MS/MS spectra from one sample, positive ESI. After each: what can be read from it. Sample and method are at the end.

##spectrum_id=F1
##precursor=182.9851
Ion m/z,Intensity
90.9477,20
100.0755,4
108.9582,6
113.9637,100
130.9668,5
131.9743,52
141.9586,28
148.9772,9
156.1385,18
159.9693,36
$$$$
Likely inorganic or metal-containing ion. Observed at 204 s.

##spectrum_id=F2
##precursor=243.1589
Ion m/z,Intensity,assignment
87.0806,13,C5H11O+ (C8H12O3 lost)
95.0856,12,C7H11+ (C6H12O4 lost)
105.0335,100,C7H5O+ (C6H18O3 lost)
106.0369,75,
111.0805,15,C7H11O+ (C6H12O3 lost)
127.0754,10,C7H11O2+ (C6H12O2 lost)
137.1324,9,C10H17+ (C3H6O4 lost)
141.0910,20,C8H13O2+ (C5H10O2 lost)
165.1276,9,C11H17O+ (C2H6O3 lost)
169.0862,9,C9H13O3+ (C4H10O lost)
$$$$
Likely formula C13H22O4 ([M+H]+, ion C13H23O4+). Observed at 206 s.

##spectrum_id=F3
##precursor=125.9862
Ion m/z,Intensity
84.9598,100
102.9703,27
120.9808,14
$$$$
Probably not a sample metabolite as such: calcium adduct ion, CaC3H4NO2+. Observed at 210 s.

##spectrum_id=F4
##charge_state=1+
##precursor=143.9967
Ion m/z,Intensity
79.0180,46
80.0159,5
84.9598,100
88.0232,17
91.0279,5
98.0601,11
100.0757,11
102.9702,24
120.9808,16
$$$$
Probably not a sample metabolite as such: calcium adduct ion, CaC3H6NO3+. Observed at 212 s.

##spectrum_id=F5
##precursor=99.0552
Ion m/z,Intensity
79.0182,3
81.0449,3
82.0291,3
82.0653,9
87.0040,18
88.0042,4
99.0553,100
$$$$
Likely formula C4H6N2O ([M+H]+, ion C4H7N2O+). Observed at 213 s.

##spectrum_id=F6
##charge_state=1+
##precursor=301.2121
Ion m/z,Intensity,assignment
89.0597,23,
95.0856,42,C7H11+
123.0804,98,C8H11O+ (C7H18N2O3 lost)
133.0859,19,
151.0754,45,C9H11O2+ (C6H18N2O2 lost)
157.0496,18,C7H9O4+ (C8H20N2 lost)
167.1066,23,C10H15O2+ (C5H14N2O2 lost)
169.0860,37,C9H13O3+ (C6H16N2O lost)
195.1015,43,
213.1122,100,C11H17O4+ (C4H12N2 lost)
$$$$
Tentative composition C15H29N2O4+. Observed at 216 s.

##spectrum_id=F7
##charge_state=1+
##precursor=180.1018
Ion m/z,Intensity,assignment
97.9914,4,
116.0020,4,
120.0445,5,C7H6NO+ (C3H8O lost)
137.0472,25,C7H7NO2+•
152.0707,87,C8H10NO2+ (C2H4 lost)
165.0785,22,C9H11NO2+•
180.1019,100,C10H14NO2+ (precursor)
$$$$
[M+H]+ of C10H13NO2; best candidate, uncertain: ethyl 4-(methylamino)benzoate, CCOC(=O)c1ccc(NC)cc1. Observed at 219 s.
Ranked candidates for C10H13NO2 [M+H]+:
- ethyl 4-(methylamino)benzoate, CCOC(=O)c1ccc(NC)cc1: 54%
- not listed: 46%

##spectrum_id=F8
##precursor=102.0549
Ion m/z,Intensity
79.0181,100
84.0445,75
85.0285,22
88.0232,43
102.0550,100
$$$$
Likely formula C4H7NO2 ([M+H]+, ion C4H8NO2+). Observed at 223 s.

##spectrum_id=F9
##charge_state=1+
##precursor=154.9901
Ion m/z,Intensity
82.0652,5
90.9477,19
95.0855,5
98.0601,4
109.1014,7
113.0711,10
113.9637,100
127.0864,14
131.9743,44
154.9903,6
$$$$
Likely inorganic or metal-containing ion. Observed at 223 s.

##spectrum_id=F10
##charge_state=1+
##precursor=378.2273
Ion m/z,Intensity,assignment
135.0804,37,C9H11O+
179.1066,100,C11H15O2+ from *C(C)(C)c1ccc(OCCO)cc1
223.1329,43,C13H19O3+ from *C(C)(C)c1ccc(OCCOCCO)cc1
$$$$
[M+NH4]+ of C21H28O5, probably CC(C)(c1ccc(OCCO)cc1)c1ccc(OCCOCCO)cc1. Likely class: Benzene and substituted derivatives. Observed at 225 s.
Ranked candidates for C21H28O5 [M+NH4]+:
- CC(C)(c1ccc(OCCO)cc1)c1ccc(OCCOCCO)cc1: 81%
- not listed: 19%

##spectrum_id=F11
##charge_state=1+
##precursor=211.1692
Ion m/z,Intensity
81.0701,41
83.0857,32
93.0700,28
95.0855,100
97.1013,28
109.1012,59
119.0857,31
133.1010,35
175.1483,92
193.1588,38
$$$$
Precursor loses H2O to 193.1588, 2 H2O to 175.1483. Small ions: 109.1012 C8H13+, 97.1013 C7H13+, 95.0855 C7H11+, 93.0700 C7H9+, 83.0857 C6H11+, 81.0701 C6H9+. No formula scored well. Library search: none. Observed at 227 s.

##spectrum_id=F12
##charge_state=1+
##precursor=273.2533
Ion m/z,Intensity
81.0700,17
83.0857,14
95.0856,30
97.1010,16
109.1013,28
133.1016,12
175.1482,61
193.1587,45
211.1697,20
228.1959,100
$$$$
Precursor loses C2H7N to 228.1959. Small ions: 97.1010 C7H13+, 83.0857 C6H11+. No formula scored well. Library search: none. Observed at 228 s.

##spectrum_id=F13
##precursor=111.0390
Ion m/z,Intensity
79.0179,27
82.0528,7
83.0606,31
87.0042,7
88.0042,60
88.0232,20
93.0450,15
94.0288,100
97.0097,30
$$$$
No formula scored well. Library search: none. Observed at 228 s.

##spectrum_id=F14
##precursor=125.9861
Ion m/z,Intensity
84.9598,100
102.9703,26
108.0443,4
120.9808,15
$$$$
Probably not a sample metabolite as such: calcium adduct ion, CaC3H4NO2+. Observed at 233 s.

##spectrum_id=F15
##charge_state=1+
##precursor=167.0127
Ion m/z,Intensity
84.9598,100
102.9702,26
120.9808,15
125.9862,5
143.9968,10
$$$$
Likely inorganic or metal-containing ion. Observed at 234 s.

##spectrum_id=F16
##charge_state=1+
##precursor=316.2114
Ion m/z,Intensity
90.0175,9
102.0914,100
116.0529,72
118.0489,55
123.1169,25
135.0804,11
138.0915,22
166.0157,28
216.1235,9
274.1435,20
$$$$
Tentative composition C16H30NO5+. Another ion of the same compound would help confirm this. Observed at 242 s.

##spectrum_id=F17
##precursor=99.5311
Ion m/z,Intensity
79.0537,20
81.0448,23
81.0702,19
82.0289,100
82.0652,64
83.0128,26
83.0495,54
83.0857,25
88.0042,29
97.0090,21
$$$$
No formula scored well. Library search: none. Observed at 243 s.

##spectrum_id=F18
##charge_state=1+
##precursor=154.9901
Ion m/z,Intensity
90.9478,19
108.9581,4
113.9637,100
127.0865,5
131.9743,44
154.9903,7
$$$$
Likely inorganic or metal-containing ion. Observed at 245 s.

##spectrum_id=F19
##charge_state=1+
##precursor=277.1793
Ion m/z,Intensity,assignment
143.0703,9,C7H11O3+ (C10H14 lost)
179.1065,14,C11H15O2+ (C6H10O lost)
235.1693,100,C15H23O2+ (C2H2O lost)
277.1799,89,C17H25O3+ (precursor)
$$$$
Likely formula C17H24O3 ([M+H]+, ion C17H25O3+). Observed at 247 s.
Ranked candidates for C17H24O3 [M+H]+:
- (3,6-ditert-butyl-2-formylphenyl) acetate, CC(=O)Oc1c(C(C)(C)C)ccc(C(C)(C)C)c1C=O: 9%
- (2,6-ditert-butyl-4-formylphenyl) acetate, CC(=O)Oc1c(C(C)(C)C)cc(C=O)cc1C(C)(C)C: 4%
- CC(=O)OC=C1C=C(C(C)(C)C)C(=O)C(C(C)(C)C)=C1: 3%
- not listed: 84%

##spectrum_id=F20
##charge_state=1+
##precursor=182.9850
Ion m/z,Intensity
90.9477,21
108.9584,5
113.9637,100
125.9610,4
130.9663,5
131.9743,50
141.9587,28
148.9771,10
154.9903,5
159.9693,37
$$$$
Likely inorganic or metal-containing ion. Observed at 247 s.

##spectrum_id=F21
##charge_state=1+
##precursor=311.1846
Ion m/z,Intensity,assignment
111.0440,4,C6H7O2+
153.0545,8,C8H9O3+ (C9H18O2 lost)
181.0494,5,C9H9O4+ (C8H18O lost)
191.1065,5,C12H15O2+ (C5H12O3 lost)
209.1171,100,C12H17O3+ (C5H10O2 lost)
237.1119,78,C13H17O4+ (C4H10O lost)
255.1224,15,C13H19O5+ (C4H8 lost)
293.1742,7,C17H25O4+ (H2O lost)
311.1847,6,C17H27O5+ (precursor)
$$$$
Likely formula C17H26O5 ([M+H]+, ion C17H27O5+). Observed at 250 s.

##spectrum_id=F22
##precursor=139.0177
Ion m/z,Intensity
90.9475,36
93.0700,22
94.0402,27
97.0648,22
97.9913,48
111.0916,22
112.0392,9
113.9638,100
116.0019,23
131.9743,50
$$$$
Likely inorganic or metal-containing ion. A better scan would help confirm this. Observed at 250 s.

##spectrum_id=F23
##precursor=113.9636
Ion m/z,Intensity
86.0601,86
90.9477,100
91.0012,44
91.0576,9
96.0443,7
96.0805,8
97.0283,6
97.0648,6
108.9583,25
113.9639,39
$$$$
No formula scored well. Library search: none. Observed at 252 s.

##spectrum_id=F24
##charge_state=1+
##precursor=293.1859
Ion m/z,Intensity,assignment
89.0710,67,C3H9N2O+
105.0335,34,C7H5O+ (C9H20N2O2 lost)
107.0493,30,C7H7O+ (C9H18N2O2 lost)
149.0598,58,C9H9O2+ (C7H16N2O lost)
163.1115,56,C11H15O+ (C5H10N2O2 lost)
181.0497,23,
181.0972,100,C9H13N2O2+ (C7H12O lost)
209.1171,33,C12H17O3+ (C4H8N2 lost)
237.1113,87,
237.1608,21,C13H21N2O2+ (C3H4O lost)
$$$$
Likely formula C16H24N2O3 ([M+H]+, ion C16H25N2O3+). A better scan would help confirm this. Observed at 254 s.

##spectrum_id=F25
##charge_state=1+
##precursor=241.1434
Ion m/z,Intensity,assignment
81.0700,10,C6H9+ (C7H12O4 lost)
87.0805,80,C5H11O+ (C8H10O3 lost)
95.0855,7,C7H11+ (C6H10O4 lost)
109.0648,15,C7H9O+ (C6H12O3 lost)
111.0804,16,C7H11O+ (C6H10O3 lost)
127.0754,8,C7H11O2+ (C6H10O2 lost)
135.1168,9,C10H15+ (C3H6O4 lost)
153.1274,20,C10H17O+ (C3H4O3 lost)
155.0703,34,C8H11O3+ (C5H10O lost)
181.1223,100,C11H17O2+ (C2H4O2 lost)
$$$$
Tentative composition C13H21O4+. Observed at 256 s.
Ranked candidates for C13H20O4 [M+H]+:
- 3,3-dimethyl-1,5-dioxacyclotridec-9-ene-6,13-dione, CC1(C)COC(=O)CCC=CCCC(=O)OC1: 10%
- 5,5-dimethyl-3,7-dioxabicyclo[7.2.2]tridecane-2,8-dione, CC1(C)COC(=O)C2CCC(CC2)C(=O)OC1: 4%
- not listed: 86%

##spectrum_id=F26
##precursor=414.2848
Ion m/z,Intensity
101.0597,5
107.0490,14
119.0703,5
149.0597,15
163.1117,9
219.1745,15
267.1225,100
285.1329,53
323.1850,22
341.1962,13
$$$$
Ion formula C22H40NO6+; adduct and structure open. Some main peaks are unassigned, so the spectrum may be mixed. Observed at 257 s.

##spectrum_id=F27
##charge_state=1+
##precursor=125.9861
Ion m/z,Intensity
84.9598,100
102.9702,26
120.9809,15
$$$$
Probably not a sample metabolite as such: calcium adduct ion, CaC3H4NO2+. Observed at 260 s.

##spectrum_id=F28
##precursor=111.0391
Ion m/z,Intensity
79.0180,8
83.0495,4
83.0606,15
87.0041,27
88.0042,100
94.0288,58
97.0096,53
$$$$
No formula scored well. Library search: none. Observed at 261 s.

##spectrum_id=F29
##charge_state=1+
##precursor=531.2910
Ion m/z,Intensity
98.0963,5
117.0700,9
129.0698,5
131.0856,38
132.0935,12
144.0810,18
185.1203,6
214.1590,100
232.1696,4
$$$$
Small ions: 144.0810 C10H10N+, 131.0856 C10H11+, 117.0700 C9H9+, 98.0963 C6H12N+. Formula candidates: C25H43N2O10+, score 0.35. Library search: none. Observed at 262 s.

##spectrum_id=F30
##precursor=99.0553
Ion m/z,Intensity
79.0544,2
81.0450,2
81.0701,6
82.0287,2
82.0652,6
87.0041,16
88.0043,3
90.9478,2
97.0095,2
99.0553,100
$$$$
Likely formula C4H6N2O ([M+H]+, ion C4H7N2O+). Observed at 263 s.

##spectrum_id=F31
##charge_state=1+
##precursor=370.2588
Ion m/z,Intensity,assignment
107.0491,63,C7H7O+
117.0546,6,C5H9O3+
149.0598,42,C9H9O2+
163.1119,7,C11H15O+
219.1746,8,C15H23O+ (C5H13NO4 lost)
223.0967,100,
241.1071,71,C12H17O5+ (C8H19N lost)
$$$$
Ion formula C20H36NO5+; adduct and structure open. Observed at 264 s.

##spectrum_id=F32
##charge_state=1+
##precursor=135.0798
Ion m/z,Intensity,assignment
91.0543,10,C7H7+ (C2H4O lost)
105.0699,11,C8H9+ (CH2O lost)
107.0855,100,C8H11+ (CO lost)
109.0648,5,C7H9O+ (C2H2 lost)
135.0804,12,C9H11O+ (precursor)
$$$$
Likely formula C9H10O ([M+H]+, ion C9H11O+). Likely class: Benzene and substituted derivatives. Observed at 268 s.
Ranked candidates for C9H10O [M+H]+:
- 3,4-Dimethylbenzaldehyde, Cc1ccc(C=O)cc1C: 15%
- 2,4-Dimethylbenzaldehyde, Cc1ccc(C=O)c(C)c1: 7%
- 3,5-Dimethylbenzaldehyde, Cc1cc(C)cc(C=O)c1: 4%
- not listed: 74%

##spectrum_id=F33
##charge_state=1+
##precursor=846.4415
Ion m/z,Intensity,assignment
107.0855,6,C8H11+
119.0855,100,C9H11+
135.0803,29,C9H11O+
281.1378,6,C15H21O5+
415.2114,18,C24H31O6+
$$$$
[2M+NH4]+ of C24H30O6; a weak lead is Dimethyldibenzylidene sorbitol, Cc1ccc(C2OC3COC(c4ccc(C)c(C)c4)OC3C(C(O)CO)O2)cc1C or something close to it. Another ion of the same compound would help confirm this. Observed at 269 s.

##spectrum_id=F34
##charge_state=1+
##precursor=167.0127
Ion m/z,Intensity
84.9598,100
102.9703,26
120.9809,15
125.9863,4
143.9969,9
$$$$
Likely inorganic or metal-containing ion. Observed at 275 s.

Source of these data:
Organism: Homo sapiens
MS platform: Q Exactive
Study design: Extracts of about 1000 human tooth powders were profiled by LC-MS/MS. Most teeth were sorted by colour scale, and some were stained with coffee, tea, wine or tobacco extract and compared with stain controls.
Clinical group: no disease reported
Method: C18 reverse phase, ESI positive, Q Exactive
Extract: methanol-water (1:1)
Material: tooth powder
Data set: phase2 1000 teeth
Repository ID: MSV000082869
